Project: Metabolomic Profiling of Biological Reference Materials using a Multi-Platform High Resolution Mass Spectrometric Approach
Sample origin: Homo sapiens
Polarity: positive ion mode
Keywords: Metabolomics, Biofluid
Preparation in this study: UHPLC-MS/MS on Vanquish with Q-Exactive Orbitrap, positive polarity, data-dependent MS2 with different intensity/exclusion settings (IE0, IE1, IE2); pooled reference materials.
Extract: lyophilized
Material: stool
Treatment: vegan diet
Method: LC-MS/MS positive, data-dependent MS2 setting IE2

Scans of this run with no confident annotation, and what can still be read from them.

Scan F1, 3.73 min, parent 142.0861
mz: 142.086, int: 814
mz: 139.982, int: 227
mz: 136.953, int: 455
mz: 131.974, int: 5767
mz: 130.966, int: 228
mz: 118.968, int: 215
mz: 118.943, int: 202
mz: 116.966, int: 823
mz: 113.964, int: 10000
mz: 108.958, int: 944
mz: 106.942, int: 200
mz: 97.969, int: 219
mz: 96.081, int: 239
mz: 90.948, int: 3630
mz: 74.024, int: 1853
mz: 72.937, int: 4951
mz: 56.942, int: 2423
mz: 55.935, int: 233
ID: Tentative composition C7H12NO2+. Much of the strong signal is not assigned to this ion.

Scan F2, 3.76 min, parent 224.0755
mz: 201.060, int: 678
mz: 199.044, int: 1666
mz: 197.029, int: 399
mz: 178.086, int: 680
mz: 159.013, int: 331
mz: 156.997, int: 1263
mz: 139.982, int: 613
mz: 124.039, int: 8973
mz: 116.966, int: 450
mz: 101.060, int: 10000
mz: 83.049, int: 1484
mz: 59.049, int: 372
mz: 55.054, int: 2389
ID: Small ions: 124.039 C6H6NO2+, 83.049 C5H7O+, 55.054 C4H7+. No confident formula. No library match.

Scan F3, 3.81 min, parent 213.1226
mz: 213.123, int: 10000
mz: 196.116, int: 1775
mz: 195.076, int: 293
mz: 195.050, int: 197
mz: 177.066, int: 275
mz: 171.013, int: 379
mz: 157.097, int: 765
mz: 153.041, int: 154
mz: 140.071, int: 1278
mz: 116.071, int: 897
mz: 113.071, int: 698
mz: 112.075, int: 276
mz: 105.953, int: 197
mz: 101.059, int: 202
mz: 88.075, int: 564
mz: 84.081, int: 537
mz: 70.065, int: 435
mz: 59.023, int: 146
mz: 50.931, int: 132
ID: Likely formula C10H16N2O3 ([M+H]+, ion C10H17N2O3+). Likely class: Carboxylic acids and derivatives. A better scan would help confirm this.
Chance of each structure for C10H16N2O3 [M+H]+: Pro-Pro, O=C(O)C1CCCN1C(=O)C1CCCN1 48%; something else 52%
Fragment ions: 213.123 = precursor; 157.097 = C7H13N2O2+; 140.071 = C7H10NO2+; 116.071 = C5H10NO2+; 113.071 = C5H9N2O+; 112.075 = C6H10NO+; 101.059 = C5H9O2+; 88.075 = C4H10NO+; 84.081 = C5H10N+; 70.065 = C4H8N+

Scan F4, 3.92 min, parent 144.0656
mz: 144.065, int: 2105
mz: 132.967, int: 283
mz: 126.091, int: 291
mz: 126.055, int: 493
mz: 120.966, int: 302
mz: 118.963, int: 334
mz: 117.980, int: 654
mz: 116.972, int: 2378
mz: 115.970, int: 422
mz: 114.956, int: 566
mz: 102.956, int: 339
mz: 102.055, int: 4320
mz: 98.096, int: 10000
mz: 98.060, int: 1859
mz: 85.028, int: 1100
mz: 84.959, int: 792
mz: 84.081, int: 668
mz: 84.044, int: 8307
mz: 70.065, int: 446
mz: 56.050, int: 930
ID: The ion is C6H10NO3+.
Fragment ions: 144.065 = precursor; 126.055 = C6H8NO2+; 102.055 = C4H8NO2+; 98.060 = C5H8NO+; 85.028 = C4H5O2+; 84.044 = C4H6NO+; 70.065 = C4H8N+; 56.050 = C3H6N+

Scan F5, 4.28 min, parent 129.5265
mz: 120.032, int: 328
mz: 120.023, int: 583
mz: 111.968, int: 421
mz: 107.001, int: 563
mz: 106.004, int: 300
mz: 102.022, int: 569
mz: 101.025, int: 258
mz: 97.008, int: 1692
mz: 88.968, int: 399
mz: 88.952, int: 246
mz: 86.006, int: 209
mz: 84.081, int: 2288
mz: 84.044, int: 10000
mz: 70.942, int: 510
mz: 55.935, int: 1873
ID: No confident formula. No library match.

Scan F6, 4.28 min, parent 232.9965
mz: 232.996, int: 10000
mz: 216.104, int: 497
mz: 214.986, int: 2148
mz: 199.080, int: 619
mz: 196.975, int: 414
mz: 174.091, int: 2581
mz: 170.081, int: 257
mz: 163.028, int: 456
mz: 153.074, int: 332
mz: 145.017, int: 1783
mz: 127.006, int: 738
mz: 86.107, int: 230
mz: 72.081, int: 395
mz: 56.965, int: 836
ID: Precursor loses H2O to 214.986, 2 H2O to 196.975, C6H8O6 to 56.965. No confident formula. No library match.

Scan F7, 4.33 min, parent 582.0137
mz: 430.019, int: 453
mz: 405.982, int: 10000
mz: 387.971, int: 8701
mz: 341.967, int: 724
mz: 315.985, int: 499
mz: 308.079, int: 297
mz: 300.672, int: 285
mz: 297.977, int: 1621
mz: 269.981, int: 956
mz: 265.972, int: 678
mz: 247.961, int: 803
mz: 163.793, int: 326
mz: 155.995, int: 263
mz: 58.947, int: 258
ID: Reads as inorganic or metal-containing ion.

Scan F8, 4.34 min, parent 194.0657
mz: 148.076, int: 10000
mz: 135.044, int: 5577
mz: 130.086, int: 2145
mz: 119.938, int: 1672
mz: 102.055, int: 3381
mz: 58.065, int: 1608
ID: Tentative composition C6H12NO6+. This ion alone may not settle the call.

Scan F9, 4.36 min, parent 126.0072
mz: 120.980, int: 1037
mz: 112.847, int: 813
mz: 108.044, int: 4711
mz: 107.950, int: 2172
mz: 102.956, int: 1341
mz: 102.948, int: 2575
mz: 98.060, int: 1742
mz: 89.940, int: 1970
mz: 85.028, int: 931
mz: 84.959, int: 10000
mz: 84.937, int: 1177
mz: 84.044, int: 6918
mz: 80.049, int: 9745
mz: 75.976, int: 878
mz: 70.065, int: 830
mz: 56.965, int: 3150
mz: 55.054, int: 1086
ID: No confident formula. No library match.

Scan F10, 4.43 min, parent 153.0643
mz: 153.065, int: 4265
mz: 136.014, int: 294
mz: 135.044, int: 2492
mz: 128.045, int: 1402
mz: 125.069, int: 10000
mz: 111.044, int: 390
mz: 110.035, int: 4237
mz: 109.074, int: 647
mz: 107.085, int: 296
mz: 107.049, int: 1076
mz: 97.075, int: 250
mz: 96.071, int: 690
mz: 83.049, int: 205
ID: Precursor loses CO to 125.069. Small ions: 110.035 C4H4N3O+, 107.049 C7H7O+. No confident formula. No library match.

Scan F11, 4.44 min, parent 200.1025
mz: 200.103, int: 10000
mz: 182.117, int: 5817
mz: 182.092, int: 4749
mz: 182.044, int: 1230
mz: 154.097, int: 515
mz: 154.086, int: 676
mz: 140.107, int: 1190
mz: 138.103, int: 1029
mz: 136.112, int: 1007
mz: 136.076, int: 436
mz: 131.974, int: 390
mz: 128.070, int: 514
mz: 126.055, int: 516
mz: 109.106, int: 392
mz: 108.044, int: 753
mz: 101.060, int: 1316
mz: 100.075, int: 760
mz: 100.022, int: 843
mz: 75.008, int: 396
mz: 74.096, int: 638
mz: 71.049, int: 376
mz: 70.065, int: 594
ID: Tentative composition C8H14N3O3+.

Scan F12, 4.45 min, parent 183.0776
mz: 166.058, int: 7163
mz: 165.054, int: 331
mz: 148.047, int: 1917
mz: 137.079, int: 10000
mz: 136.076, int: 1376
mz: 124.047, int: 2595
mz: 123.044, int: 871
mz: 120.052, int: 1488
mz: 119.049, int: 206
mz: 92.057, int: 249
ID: Small ions: 136.076 C8H10NO+, 123.044 C7H7O2+. No confident formula. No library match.

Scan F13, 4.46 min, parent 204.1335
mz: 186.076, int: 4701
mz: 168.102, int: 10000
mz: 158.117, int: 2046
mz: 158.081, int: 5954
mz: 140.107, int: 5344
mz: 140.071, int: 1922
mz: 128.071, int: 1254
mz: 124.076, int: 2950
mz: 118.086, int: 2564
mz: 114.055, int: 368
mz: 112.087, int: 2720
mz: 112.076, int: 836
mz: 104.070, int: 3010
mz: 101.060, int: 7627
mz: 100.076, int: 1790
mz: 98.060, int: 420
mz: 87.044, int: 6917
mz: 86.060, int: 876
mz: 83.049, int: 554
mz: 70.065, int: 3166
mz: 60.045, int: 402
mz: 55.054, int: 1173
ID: Tentative composition C8H18N3O3+. A better scan would help confirm this.
Fragment ions: 158.081 = C7H12NO3+; 140.071 = C7H10NO2+; 128.071 = C6H10NO2+; 124.076 = C7H10NO+; 118.086 = C5H12NO2+; 112.087 = C5H10N3+; 112.076 = C6H10NO+; 104.070 = C4H10NO2+; 101.060 = C5H9O2+; 100.076 = C5H10NO+; 98.060 = C5H8NO+; 87.044 = C4H7O2+; 86.060 = C4H8NO+; 83.049 = C5H7O+; 70.065 = C4H8N+; 60.045 = C2H6NO+; 55.054 = C4H7+

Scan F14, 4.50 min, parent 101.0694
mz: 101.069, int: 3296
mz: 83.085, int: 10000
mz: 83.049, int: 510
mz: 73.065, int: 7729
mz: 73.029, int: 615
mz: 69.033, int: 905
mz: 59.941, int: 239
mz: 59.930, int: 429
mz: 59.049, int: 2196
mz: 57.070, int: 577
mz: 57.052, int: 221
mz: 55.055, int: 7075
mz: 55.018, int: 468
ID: Small ions: 73.065 C4H9O+, 69.033 C4H5O+, 59.049 C3H7O+, 57.070 C4H9+, 55.055 C4H7+. No confident formula. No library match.

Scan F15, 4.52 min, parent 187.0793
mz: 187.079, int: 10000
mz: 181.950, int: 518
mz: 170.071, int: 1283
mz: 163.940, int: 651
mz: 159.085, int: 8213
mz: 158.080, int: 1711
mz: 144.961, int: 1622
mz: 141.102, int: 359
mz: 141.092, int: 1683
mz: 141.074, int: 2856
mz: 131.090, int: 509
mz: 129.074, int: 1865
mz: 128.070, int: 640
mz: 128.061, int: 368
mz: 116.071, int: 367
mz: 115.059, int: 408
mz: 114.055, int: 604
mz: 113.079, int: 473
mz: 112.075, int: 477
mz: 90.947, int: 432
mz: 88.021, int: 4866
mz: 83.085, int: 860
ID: The ion is C8H12NO4+. What was isolated is the M+1 isotope of that ion.
